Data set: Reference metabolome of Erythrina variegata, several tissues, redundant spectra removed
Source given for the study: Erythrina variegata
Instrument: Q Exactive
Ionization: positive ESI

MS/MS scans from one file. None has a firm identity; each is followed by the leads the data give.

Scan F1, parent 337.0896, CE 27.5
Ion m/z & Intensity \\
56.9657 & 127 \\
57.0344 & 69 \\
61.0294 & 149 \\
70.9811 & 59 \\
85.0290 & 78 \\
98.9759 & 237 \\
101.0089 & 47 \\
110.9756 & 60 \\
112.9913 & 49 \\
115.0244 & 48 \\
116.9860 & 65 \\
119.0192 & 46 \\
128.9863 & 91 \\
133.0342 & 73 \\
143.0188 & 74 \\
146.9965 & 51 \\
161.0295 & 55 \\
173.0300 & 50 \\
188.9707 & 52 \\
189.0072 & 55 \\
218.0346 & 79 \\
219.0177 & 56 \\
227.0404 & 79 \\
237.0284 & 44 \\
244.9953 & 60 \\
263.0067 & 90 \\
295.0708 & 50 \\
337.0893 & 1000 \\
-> Fragments with one fitting formula: 85.0290 C4H5O2+.

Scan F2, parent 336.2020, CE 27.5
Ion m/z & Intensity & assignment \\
67.0551 & 220 & C5H7+ \\
69.0707 & 405 & C5H9+ \\
70.0740 & 146 &  \\
83.0498 & 206 & C5H7O+ \\
91.0550 & 144 & C7H7+ \\
97.0654 & 173 & C6H9O+ \\
111.0445 & 532 & C6H7O2+ \\
111.0809 & 148 & C7H11O+ \\
121.1013 & 134 & C9H13+ \\
135.1168 & 131 & C10H15+ \\
137.0599 & 146 & C8H9O2+ \\
150.0552 & 247 & C8H8NO2+ \\
151.0401 & 133 & C8H7O3+ \\
151.0583 & 191 &  \\
153.1277 & 183 & C10H17O+ \\
163.1120 & 381 & C11H15O+ \\
181.1224 & 449 & C11H17O2+ \\
191.1071 & 312 & C12H15O2+ \\
219.1211 & 144 &  \\
227.1282 & 433 & C12H19O4+ \\
247.1168 & 137 &  \\
260.1289 & 432 &  \\
283.1541 & 1000 & C15H23O5+ (loss of 2 H2O + NH3) \\
290.0575 & 153 &  \\
301.1651 & 566 & C15H25O6+ (loss of H2O + NH3) \\
305.0805 & 204 &  \\
309.0766 & 188 &  \\
318.1156 & 176 &  \\
-> Ion formula probably C15H30NO7+.

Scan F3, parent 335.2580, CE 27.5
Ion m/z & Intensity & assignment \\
55.0551 & 139 & C4H7+ \\
57.0344 & 140 & C3H5O+ \\
67.0551 & 561 & C5H7+ \\
69.0707 & 128 & C5H9+ \\
79.0549 & 285 & C6H7+ \\
81.0706 & 543 & C6H9+ \\
83.0863 & 62 & C6H11+ \\
91.0548 & 138 & C7H7+ \\
93.0705 & 310 & C7H9+ \\
95.0861 & 388 & C7H11+ \\
105.0703 & 85 & C8H9+ \\
107.0860 & 168 & C8H11+ \\
109.1016 & 178 & C8H13+ \\
117.0703 & 28 & C9H9+ \\
119.0857 & 80 & C9H11+ \\
121.1015 & 128 & C9H13+ \\
123.1173 & 64 & C9H15+ \\
131.0857 & 52 & C10H11+ \\
133.1012 & 51 & C10H13+ \\
135.1171 & 90 & C10H15+ \\
145.1014 & 36 & C11H13+ \\
147.1169 & 43 & C11H15+ \\
149.1328 & 39 & C11H17+ \\
161.1324 & 34 & C12H17+ \\
173.1328 & 31 & C13H17+ \\
243.2110 & 30 & C18H27+ (loss of C3H8O3) \\
261.2213 & 48 & C18H29O+ (loss of C3H6O2) \\
335.2580 & 1000 & C21H35O3+ (precursor) \\
-> Tentatively the lipid MG 18:3 (C21H36O4, [M+H-H2O]+).

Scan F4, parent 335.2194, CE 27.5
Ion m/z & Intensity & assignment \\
55.0551 & 17 & C4H7+ \\
57.0343 & 18 & C3H5O+ \\
67.0551 & 70 & C5H7+ \\
69.0708 & 17 & C5H9+ \\
72.0453 & 7 &  \\
79.0550 & 36 & C6H7+ \\
81.0706 & 66 & C6H9+ \\
83.0861 & 7 & C6H11+ \\
91.0548 & 20 & C7H7+ \\
93.0705 & 41 & C7H9+ \\
95.0498 & 8 & C6H7O+ \\
95.0861 & 56 & C7H11+ \\
105.0703 & 17 & C8H9+ \\
107.0859 & 28 & C8H11+ \\
109.0653 & 7 & C7H9O+ \\
109.1015 & 26 & C8H13+ \\
119.0861 & 13 & C9H11+ \\
121.1017 & 20 & C9H13+ \\
123.1170 & 9 & C9H15+ \\
131.0859 & 11 & C10H11+ \\
133.1017 & 15 & C10H13+ \\
135.1173 & 18 & C10H15+ \\
145.1015 & 8 & C11H13+ \\
165.1279 & 12 & C11H17O+ \\
166.1315 & 8 &  \\
176.0712 & 12 &  \\
261.2233 & 11 &  \\
335.2199 & 1000 & C18H32NaO4+ (precursor) \\
-> Ion C18H32NaO4+, likely [M+Na]+ of C18H32O4; structure open.

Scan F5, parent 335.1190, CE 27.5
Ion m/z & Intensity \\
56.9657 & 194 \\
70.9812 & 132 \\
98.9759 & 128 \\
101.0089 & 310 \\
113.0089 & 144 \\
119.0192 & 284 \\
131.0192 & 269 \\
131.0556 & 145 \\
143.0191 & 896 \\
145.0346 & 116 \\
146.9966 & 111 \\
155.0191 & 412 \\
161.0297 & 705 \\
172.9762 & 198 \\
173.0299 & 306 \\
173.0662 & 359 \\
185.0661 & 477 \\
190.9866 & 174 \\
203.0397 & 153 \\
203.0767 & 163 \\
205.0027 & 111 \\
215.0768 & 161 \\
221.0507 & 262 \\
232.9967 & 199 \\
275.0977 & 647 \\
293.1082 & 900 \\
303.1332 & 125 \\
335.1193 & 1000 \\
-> Neutral losses: C2H2O to 293.1082, C2H4O2 to 275.0977, C5H8O4 to 203.0767, C6H10O5 to 173.0662.

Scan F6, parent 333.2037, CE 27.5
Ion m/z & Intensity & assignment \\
66.9342 & 5 &  \\
70.9575 & 12 &  \\
98.9846 & 23 &  \\
119.0860 & 5 & C9H11+ \\
235.1303 & 18 & C12H20NaO3+ (loss of C6H10O) \\
251.1252 & 10 & C12H20NaO4+ (loss of C6H10) \\
315.1803 & 10 &  \\
333.2038 & 1000 & C18H30NaO4+ (precursor) \\
-> Ion formula probably C18H30NaO4+.
Candidates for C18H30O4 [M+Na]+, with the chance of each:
- bis(hex-5-enyl) hexanedioate, C=CCCCCOC(=O)CCCCC(=O)OCCCCC=C, p=10%
- other, p=90%

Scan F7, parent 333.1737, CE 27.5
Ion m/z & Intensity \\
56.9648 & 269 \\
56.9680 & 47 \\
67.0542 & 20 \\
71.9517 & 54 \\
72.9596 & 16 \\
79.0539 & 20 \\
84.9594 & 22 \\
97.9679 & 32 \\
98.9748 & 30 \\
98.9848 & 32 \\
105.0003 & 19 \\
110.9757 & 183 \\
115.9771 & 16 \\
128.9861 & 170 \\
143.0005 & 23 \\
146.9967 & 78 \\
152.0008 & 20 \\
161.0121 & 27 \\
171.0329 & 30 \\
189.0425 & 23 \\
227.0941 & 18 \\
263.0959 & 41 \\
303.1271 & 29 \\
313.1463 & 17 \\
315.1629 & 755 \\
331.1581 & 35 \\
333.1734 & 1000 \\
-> Probably not a sample metabolite as such: calcium adduct ion, CaC18H29O3+.

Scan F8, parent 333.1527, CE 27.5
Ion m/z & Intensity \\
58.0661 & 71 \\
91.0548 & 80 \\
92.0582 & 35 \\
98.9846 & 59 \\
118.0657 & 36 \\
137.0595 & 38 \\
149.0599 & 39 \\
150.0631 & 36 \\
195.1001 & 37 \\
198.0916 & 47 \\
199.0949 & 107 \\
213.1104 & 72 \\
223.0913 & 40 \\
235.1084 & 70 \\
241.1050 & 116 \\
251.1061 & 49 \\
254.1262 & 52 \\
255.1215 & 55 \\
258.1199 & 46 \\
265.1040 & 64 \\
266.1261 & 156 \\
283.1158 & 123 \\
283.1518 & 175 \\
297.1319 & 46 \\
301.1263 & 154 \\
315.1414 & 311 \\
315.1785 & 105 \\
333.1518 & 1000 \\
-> Neutral losses: H2O to 315.1414, CH4O to 301.1263, 2 H2O to 297.1319, C2H5NO2 to 258.1199. Fragments with one fitting formula: 118.0657 C8H8N+, 91.0548 C7H7+.

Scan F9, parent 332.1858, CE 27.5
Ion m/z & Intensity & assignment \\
149.0596 & 13 & C9H9O2+ \\
151.0755 & 17 & C9H11O2+ \\
165.0913 & 22 & C10H13O2+ \\
173.1290 & 15 &  \\
189.0907 & 14 & C12H13O2+ \\
195.0808 & 18 &  \\
201.0910 & 18 & C13H13O2+ \\
215.1078 & 14 & C14H15O2+ \\
222.1035 & 15 & C16H14O+• \\
225.0918 & 16 &  \\
227.1071 & 15 & C15H15O2+ \\
230.1178 & 22 & C14H16NO2+ \\
238.0981 & 16 &  \\
239.1088 & 23 &  \\
242.1183 & 23 & C15H16NO2+ (loss of C4H10O2) \\
251.1312 & 27 & C17H17NO+• \\
253.1237 & 34 &  \\
264.1022 & 20 &  \\
266.1175 & 22 & C17H16NO2+ (loss of C2H10O2) \\
271.1318 & 14 &  \\
282.1128 & 35 &  \\
282.1486 & 49 & C18H20NO2+ (loss of CH6O2) \\
284.1281 & 19 & C17H18NO3+ (loss of C2H8O) \\
296.1284 & 28 &  \\
300.1590 & 57 & C18H22NO3+ (loss of CH4O) \\
314.1382 & 137 &  \\
314.1750 & 68 & C19H24NO3+ (loss of H2O) \\
332.1854 & 1000 & C19H26NO4+ (precursor) \\
-> Ion formula probably C19H26NO4+.

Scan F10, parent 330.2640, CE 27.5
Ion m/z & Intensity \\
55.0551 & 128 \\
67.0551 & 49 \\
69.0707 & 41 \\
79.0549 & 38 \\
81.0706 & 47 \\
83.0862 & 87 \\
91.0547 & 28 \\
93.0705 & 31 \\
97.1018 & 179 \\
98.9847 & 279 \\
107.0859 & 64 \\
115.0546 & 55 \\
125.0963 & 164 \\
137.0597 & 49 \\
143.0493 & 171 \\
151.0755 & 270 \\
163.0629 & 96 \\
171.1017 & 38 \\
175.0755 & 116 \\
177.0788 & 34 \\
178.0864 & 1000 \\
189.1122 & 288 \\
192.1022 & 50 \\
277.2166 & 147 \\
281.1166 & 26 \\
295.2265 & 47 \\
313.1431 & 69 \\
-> Ion C18H36NO4+, likely [M+NH4]+ of C18H32O4; structure open.

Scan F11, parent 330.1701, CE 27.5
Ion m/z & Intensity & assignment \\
58.0661 & 122 & C3H8N+ \\
137.0597 & 47 & C8H9O2+ \\
152.0714 & 50 & C8H10NO2+ \\
162.0552 & 59 & C9H8NO2+ \\
236.1073 & 104 & C16H14NO+ (loss of C3H10O3) \\
238.1227 & 67 & C16H16NO+ (loss of C3H8O3) \\
240.1022 & 175 & C15H14NO2+ (loss of C4H10O2) \\
242.1179 & 128 & C15H16NO2+ (loss of C4H8O2) \\
249.1153 & 45 &  \\
252.1026 & 59 & C16H14NO2+ (loss of C3H10O2) \\
254.1180 & 200 & C16H16NO2+ (loss of C3H8O2) \\
255.1254 & 150 & C16H17NO2+• \\
264.1019 & 335 & C17H14NO2+ (loss of C2H10O2) \\
265.1105 & 92 & C17H15NO2+• \\
266.1183 & 59 & C17H16NO2+ (loss of C2H8O2) \\
267.1259 & 70 &  \\
268.1334 & 45 & C17H18NO2+ (loss of C2H6O2) \\
270.1491 & 342 & C17H20NO2+ (loss of C2H4O2) \\
280.1335 & 564 & C18H18NO2+ (loss of CH6O2) \\
282.1128 & 85 & C17H16NO3+ (loss of C2H8O) \\
282.1490 & 112 & C18H20NO2+ (loss of CH4O2) \\
298.1440 & 684 & C18H20NO3+ (loss of CH4O) \\
299.0791 & 182 &  \\
300.0869 & 211 &  \\
312.1596 & 256 & C19H22NO3+ (loss of H2O) \\
314.1025 & 733 &  \\
315.1104 & 616 &  \\
330.1704 & 1000 & C19H24NO4+ (precursor) \\
-> Ion C19H24NO4+, likely [M+H]+ of C19H23NO4; structure open.

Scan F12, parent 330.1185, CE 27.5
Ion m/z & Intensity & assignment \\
58.0660 & 490 & C3H8N+ \\
69.0343 & 80 & C4H5O+ \\
70.0658 & 23 &  \\
72.0816 & 30 &  \\
78.0346 & 139 & C5H4N+ \\
80.0501 & 20 &  \\
81.0342 & 153 & C5H5O+ \\
85.0291 & 100 & C4H5O2+ \\
97.0290 & 38 &  \\
98.9847 & 79 &  \\
99.0445 & 22 &  \\
106.0292 & 606 & C6H4NO+ \\
109.0289 & 97 & C6H5O2+ \\
123.0445 & 25 &  \\
124.0396 & 1000 & C6H6NO2+ \\
127.0393 & 70 & C6H7O3+ \\
137.0599 & 28 &  \\
143.0496 & 28 &  \\
151.0754 & 34 &  \\
178.0863 & 132 & C10H12NO2+ \\
232.0607 & 27 &  \\
250.0712 & 326 & C12H12NO5+ (loss of C2H8O3) \\
268.0816 & 272 & C12H14NO6+ (loss of C2H6O2) \\
294.0610 & 23 &  \\
312.1232 & 73 &  \\
314.1023 & 37 &  \\
315.1097 & 45 &  \\
-> Ion C14H20NO8+, likely [M+H]+ of C14H19NO8; structure open. Likely class: Pyridines and derivatives.
Candidates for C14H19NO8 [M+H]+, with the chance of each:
- O=C(OCC1OC(OCCO)C(O)C(O)C1O)c1cccnc1 (in silico), p=19%
- other, p=81%

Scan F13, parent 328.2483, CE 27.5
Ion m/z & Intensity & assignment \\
55.0552 & 284 & C4H7+ \\
67.0551 & 543 & C5H7+ \\
69.0708 & 180 & C5H9+ \\
79.0550 & 530 & C6H7+ \\
81.0342 & 90 & C5H5O+ \\
81.0706 & 396 & C6H9+ \\
83.0863 & 117 & C6H11+ \\
91.0549 & 347 & C7H7+ \\
93.0706 & 476 & C7H9+ \\
95.0498 & 117 & C6H7O+ \\
95.0862 & 286 & C7H11+ \\
97.1017 & 115 & C7H13+ \\
98.9847 & 1000 &  \\
105.0704 & 230 & C8H9+ \\
107.0860 & 378 & C8H11+ \\
109.1017 & 329 & C8H13+ \\
119.0859 & 229 & C9H11+ \\
121.1016 & 247 & C9H13+ \\
125.0964 & 94 & C8H13O+ \\
131.0860 & 97 & C10H11+ \\
133.1014 & 196 & C10H13+ \\
137.0962 & 160 & C9H13O+ \\
145.1015 & 90 & C11H13+ \\
147.1169 & 94 & C11H15+ \\
155.1070 & 81 & C9H15O2+ \\
173.1179 & 177 & C9H17O3+ \\
176.0707 & 200 &  \\
275.2007 & 251 & C18H27O2+ (loss of 2 H2O + NH3) \\
-> Ion C18H34NO4+, likely [M+NH4]+ of C18H30O4; structure open.

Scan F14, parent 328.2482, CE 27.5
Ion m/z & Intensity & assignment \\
55.0551 & 260 & C4H7+ \\
67.0551 & 683 & C5H7+ \\
69.0707 & 487 & C5H9+ \\
70.0290 & 157 &  \\
79.0549 & 449 & C6H7+ \\
81.0706 & 1000 & C6H9+ \\
83.0862 & 166 & C6H11+ \\
91.0548 & 382 & C7H7+ \\
93.0705 & 546 & C7H9+ \\
95.0500 & 187 & C6H7O+ \\
95.0861 & 392 & C7H11+ \\
98.9847 & 852 &  \\
105.0701 & 377 & C8H9+ \\
107.0860 & 338 & C8H11+ \\
117.0702 & 156 & C9H9+ \\
119.0860 & 358 & C9H11+ \\
121.1016 & 207 & C9H13+ \\
131.0858 & 172 & C10H11+ \\
133.1012 & 310 & C10H13+ \\
135.1171 & 324 & C10H15+ \\
137.0596 & 205 & C8H9O2+ \\
147.1168 & 251 & C11H15+ \\
149.1326 & 157 & C11H17+ \\
159.1169 & 157 & C12H15+ \\
176.0702 & 185 &  \\
181.1227 & 308 & C11H17O2+ \\
195.1377 & 186 & C12H19O2+ \\
275.2002 & 478 & C18H27O2+ (loss of 2 H2O + NH3) \\
-> Ion C18H34NO4+, likely [M+NH4]+ of C18H30O4; structure open.

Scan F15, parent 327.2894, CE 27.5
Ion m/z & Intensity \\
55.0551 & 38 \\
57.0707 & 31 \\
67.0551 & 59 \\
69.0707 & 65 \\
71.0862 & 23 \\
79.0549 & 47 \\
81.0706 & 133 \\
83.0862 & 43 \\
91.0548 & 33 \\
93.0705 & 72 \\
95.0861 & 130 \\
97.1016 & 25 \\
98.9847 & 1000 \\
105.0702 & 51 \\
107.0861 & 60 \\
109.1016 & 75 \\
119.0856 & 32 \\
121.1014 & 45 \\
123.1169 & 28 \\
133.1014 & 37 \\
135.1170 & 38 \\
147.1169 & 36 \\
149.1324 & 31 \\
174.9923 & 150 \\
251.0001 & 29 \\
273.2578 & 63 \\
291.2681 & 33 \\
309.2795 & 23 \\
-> Ion C20H39O3+, likely [M+H]+ of C20H38O3; structure open. Much of the strong signal is not assigned to this ion.
